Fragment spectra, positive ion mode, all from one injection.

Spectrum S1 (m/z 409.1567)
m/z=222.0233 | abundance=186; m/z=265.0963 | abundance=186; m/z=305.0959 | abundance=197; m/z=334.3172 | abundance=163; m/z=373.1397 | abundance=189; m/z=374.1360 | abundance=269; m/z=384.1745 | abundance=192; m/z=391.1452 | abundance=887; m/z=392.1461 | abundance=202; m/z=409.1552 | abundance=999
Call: Formula candidates: C17H31O7P2+ 0.35. Mass differences fit H2O to 391.1452. Observed at 8.9 min.

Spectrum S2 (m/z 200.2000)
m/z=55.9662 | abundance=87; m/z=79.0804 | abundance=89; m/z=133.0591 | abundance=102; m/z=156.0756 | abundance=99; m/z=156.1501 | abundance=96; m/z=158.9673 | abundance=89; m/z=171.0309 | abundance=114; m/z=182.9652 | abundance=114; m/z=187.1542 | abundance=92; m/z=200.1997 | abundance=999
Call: Not annotated. Observed at 9.0 min.

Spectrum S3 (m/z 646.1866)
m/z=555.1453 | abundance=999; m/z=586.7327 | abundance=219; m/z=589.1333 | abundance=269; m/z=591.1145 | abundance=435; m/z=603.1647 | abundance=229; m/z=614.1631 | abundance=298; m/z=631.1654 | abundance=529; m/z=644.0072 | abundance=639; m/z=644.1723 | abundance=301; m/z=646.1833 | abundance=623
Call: Unknown. Observed at 9.6 min.

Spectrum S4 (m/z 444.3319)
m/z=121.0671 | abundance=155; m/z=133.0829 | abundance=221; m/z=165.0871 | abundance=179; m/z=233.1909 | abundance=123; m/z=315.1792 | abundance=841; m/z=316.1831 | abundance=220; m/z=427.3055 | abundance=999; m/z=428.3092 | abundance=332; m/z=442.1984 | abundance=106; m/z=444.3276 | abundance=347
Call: [M+NH4]+ of C24H42O6; best candidate, uncertain: CC(C)(C)CC(C)(C)c1ccc(OCCOCCOCCOCCOCCO)cc1. This scan alone may not settle the call. Observed at 9.8 min.
Annotated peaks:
  444.3276 precursor
  427.3055 C24H43O6+ (NH3 lost)
  315.1792 C16H27O6+
  233.1909 C16H25O+
Possible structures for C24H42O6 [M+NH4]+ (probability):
  0.58 CC(C)(C)CC(C)(C)c1ccc(OCCOCCOCCOCCOCCO)cc1
  0.04 CCCCCC(C)(C)c1ccc(OCCOCCOCCOCCOCCO)cc1
  0.38 not listed

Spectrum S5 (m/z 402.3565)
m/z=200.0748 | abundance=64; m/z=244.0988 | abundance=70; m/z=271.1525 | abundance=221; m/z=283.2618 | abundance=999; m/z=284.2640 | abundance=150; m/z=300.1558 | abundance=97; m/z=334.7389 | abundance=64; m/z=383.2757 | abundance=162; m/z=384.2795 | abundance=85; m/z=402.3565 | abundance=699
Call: Formula candidates: C23H48NO4+ 0.13. Observed at 9.8 min.

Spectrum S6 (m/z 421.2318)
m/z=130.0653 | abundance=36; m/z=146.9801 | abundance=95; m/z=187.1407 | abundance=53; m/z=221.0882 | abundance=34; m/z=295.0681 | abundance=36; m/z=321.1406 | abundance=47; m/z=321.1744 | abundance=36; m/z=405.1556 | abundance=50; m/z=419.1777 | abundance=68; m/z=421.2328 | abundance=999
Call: Ion formula probably C18H39NaO7P+. Another ion of the same compound would help confirm this. Observed at 9.8 min.

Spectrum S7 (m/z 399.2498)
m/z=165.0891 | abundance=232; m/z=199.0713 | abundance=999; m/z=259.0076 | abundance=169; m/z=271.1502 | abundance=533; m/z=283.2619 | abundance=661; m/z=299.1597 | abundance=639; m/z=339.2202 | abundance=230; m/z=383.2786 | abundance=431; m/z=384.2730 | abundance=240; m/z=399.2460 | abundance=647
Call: [M+H]+ of C18H39O7P; best candidate, uncertain: Tri(butoxyethyl)phosphate, CCCCOCCOP(=O)(OCCOCCCC)OCCOCCCC. Much of the strong signal is not assigned to this ion. Observed at 9.8 min.

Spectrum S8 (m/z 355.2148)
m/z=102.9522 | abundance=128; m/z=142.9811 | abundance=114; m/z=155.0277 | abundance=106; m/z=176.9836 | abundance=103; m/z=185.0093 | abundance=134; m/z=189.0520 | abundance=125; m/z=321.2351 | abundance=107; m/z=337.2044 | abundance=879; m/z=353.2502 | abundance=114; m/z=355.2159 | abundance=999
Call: Mass differences fit H2O to 337.2044. Observed at 9.9 min.

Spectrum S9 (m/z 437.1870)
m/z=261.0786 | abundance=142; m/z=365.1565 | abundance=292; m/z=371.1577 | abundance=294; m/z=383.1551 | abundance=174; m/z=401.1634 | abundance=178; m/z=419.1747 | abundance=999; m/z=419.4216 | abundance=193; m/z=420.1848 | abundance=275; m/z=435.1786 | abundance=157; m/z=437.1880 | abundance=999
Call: Formula candidates: C28H25N2O3+ 0.56. If right, neutral C28H24N2O3, [M+H]+. If C28H25N2O3+: fragment formulas: 419.1747 C28H23N2O2+, 401.1634 C28H21N2O+, 383.1551 C28H19N2+, 371.1577 C27H19N2+, 365.1565 C26H21O2+. Mass differences fit H2O to 419.1747, 2 H2O to 401.1634, 3 H2O to 383.1551. Observed at 10.0 min.

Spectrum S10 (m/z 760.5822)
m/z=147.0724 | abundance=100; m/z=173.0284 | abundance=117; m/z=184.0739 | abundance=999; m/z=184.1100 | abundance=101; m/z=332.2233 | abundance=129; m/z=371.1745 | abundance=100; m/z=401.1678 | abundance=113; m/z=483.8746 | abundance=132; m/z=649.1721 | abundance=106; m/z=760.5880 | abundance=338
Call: Tentatively the lipid PC 34:1 (C42H82NO8P, [M+H]+). Observed at 10.1 min.
Annotated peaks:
  760.5880 precursor
  332.2233 C20H30NO3+

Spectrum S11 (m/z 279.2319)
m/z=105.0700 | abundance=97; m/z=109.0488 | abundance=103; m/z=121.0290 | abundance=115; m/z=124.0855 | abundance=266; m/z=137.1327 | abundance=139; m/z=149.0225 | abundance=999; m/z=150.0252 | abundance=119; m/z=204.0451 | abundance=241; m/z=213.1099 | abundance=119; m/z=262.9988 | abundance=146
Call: Small ions: 137.1327 C10H17+. Observed at 10.2 min.

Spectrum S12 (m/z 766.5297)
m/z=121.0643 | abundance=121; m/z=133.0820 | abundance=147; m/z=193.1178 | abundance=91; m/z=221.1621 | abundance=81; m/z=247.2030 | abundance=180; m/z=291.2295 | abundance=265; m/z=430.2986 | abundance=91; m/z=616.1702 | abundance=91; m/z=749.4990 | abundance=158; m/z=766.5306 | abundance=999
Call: Mass differences fit NH3 to 749.4990. Observed at 10.2 min.

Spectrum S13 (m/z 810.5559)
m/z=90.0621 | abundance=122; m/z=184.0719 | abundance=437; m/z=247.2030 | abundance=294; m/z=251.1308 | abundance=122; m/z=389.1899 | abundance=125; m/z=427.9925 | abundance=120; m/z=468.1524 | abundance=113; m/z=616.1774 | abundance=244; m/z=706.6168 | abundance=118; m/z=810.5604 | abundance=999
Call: Unknown. Observed at 10.3 min.

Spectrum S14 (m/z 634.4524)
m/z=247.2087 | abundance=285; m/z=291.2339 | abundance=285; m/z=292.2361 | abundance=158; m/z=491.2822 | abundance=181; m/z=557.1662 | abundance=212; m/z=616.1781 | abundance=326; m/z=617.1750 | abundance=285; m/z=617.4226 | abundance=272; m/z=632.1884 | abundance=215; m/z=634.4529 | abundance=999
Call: Ion formula probably C33H64NO10+. Much of the strong signal is not assigned to this ion. Observed at 10.3 min.

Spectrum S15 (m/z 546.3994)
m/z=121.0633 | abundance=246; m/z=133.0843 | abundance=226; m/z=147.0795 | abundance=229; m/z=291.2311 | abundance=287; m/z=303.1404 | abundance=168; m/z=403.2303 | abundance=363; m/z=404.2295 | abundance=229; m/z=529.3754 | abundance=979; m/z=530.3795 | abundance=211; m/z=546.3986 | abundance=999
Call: Unknown. Observed at 10.3 min.

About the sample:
Source given for the study: mixed oral bacterial isolates
Acquired on: maXis
Material: biofilm extract
Dataset: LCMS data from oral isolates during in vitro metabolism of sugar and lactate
